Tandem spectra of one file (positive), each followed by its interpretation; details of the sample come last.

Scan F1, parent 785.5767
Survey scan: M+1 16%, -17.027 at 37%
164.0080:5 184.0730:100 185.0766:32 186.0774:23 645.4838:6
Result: Best ion formula, uncertain: C43H82N2O8P+. Another ion of the same compound would help confirm this. Estimated probability 0.72. It comes off at 941 s. Energy setting: 27.5.
Assigned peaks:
- 645.4838: C36H70O7P+

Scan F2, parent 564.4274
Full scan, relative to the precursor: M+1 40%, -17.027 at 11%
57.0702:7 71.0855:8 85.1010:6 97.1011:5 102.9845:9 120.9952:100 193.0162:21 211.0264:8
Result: Likely formula C30H58O6S ([M+NH4]+, ion C30H62NO6S+). Estimated probability 0.82. It comes off at 934 s. Energy setting: 27.5.
Assigned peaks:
- 211.0264: C6H11O6S+
- 193.0162: C6H9O5S+
- 120.9952: C3H5O3S+
- 102.9845: C3H3O2S+
- 97.1011: C7H13+
- 85.1010: C6H13+
- 71.0855: C5H11+
- 57.0702: C4H9+
Possible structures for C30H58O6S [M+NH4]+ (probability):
- 0.46 Propanoic acid, 3,3'-sulfonylbis-, didodecyl ester, CCCCCCCCCCCCOC(=O)CCS(=O)(=O)CCC(=O)OCCCCCCCCCCCC
- 0.54 none of these

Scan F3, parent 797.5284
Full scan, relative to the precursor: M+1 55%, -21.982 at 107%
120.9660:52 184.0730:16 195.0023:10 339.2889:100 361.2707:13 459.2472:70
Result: Best ion formula, uncertain: C42H79NaO10P+. It comes off at 952 s. Energy setting: 27.5.
Assigned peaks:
- 459.2472: C21H41NaO7P+
- 361.2707: C21H38NaO3+
- 339.2889: C21H39O3+
- 195.0023: C3H9NaO6P+

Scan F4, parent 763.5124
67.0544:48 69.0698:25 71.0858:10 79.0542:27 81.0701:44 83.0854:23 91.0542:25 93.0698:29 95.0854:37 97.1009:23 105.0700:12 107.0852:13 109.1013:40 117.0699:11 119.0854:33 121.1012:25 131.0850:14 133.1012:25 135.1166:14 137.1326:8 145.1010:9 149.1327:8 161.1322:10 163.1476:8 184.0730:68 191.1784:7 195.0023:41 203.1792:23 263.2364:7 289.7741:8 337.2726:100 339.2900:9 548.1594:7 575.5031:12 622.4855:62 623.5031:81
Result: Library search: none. Formula: undetermined. Small ions: 163.1476 C12H19+, 161.1322 C12H17+, 149.1327 C11H17+, 145.1010 C11H13+, 137.1326 C10H17+, 135.1166 C10H15+, 133.1012 C10H13+, 131.0850 C10H11+, 121.1012 C9H13+, 119.0854 C9H11+, 117.0699 C9H9+, 109.1013 C8H13+, 107.0852 C8H11+, 105.0700 C8H9+, 97.1009 C7H13+, 95.0854 C7H11+, 93.0698 C7H9+, 91.0542 C7H7+, 83.0854 C6H11+, 81.0701 C6H9+, 79.0542 C6H7+, 71.0858 C5H11+, 69.0698 C5H9+, 67.0544 C5H7+. Commonly read as 91.0542 (benzyl or tropylium), though other structures fit. It comes off at 957 s. Energy setting: 27.5.

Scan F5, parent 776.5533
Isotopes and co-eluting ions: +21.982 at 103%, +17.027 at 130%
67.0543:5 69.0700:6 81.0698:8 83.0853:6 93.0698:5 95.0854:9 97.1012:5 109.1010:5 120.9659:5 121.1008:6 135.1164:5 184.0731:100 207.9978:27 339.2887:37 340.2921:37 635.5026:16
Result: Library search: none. Formula: undetermined. Small ions: 135.1164 C10H15+, 121.1008 C9H13+, 109.1010 C8H13+, 97.1012 C7H13+, 95.0854 C7H11+, 93.0698 C7H9+, 83.0853 C6H11+, 81.0698 C6H9+, 69.0700 C5H9+, 67.0543 C5H7+. It comes off at 946 s. Energy setting: 27.5.

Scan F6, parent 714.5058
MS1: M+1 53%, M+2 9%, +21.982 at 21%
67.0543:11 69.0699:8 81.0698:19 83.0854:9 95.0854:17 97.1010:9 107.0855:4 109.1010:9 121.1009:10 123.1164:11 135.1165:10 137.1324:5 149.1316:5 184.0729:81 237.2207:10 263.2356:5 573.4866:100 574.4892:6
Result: Ion formula C39H73NO8P+; adduct and structure open. A better scan would help confirm this. Estimated probability 0.97. It comes off at 949 s. Energy setting: 27.5.
Assigned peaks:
- 573.4866: C37H65O4+
- 263.2356: C18H31O+
- 237.2207: C16H29O+
- 149.1316: C11H17+
- 137.1324: C10H17+
- 135.1165: C10H15+
- 123.1164: C9H15+
- 121.1009: C9H13+
- 109.1010: C8H13+
- 107.0855: C8H11+
- 97.1010: C7H13+
- 95.0854: C7H11+
- 83.0854: C6H11+
- 81.0698: C6H9+
- 69.0699: C5H9+
- 67.0543: C5H7+

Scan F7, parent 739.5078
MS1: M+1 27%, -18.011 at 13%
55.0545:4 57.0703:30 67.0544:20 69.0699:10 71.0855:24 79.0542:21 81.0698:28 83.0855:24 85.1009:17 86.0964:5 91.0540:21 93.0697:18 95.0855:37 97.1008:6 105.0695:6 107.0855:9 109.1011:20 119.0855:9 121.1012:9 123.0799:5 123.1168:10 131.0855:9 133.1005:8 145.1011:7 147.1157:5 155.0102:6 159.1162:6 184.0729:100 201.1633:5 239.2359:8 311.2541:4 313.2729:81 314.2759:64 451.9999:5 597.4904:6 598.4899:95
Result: Best ion formula, uncertain: C41H73NO8P+. Class: Glycerophospholipids. The selected precursor is its M+1 isotope peak. Estimated probability 0.87. It comes off at 952 s. Energy setting: 27.5.

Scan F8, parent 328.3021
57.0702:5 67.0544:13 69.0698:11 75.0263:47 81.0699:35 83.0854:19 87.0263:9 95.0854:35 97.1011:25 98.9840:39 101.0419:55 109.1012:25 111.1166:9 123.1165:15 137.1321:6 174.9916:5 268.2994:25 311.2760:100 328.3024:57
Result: Likely formula C20H41NS ([M+H]+, ion C20H42NS+). Estimated probability 0.81. It comes off at 922 s. Energy setting: 27.5.
Assigned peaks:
- 328.3024: C20H42NS+ precursor
- 311.2760: C20H39S+
- 268.2994: C18H38N+
- 137.1321: C10H17+
- 123.1165: C9H15+
- 111.1166: C8H15+
- 109.1012: C8H13+
- 101.0419: C5H9S+
- 97.1011: C7H13+
- 95.0854: C7H11+
- 87.0263: C4H7S+
- 83.0854: C6H11+
- 81.0699: C6H9+
- 75.0263: C3H7S+
- 69.0698: C5H9+
- 67.0544: C5H7+
- 57.0702: C4H9+

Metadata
Instrument: Thermo Q Exactive Orbitrap
Study design: Heart lipidomics of wild type and CHCHD10 S55L heterozygous knock-in mice fed a control or high fat diet from in utero until 75 days. The study tests how high fat diet alters the heart lipid profile in mutant versus wild type mice.
Run details: run type: pooled QC; method: positive mode; treatment: High Fat Diet; genotype: CHCHD10 S55L Het; material: Heart
Project: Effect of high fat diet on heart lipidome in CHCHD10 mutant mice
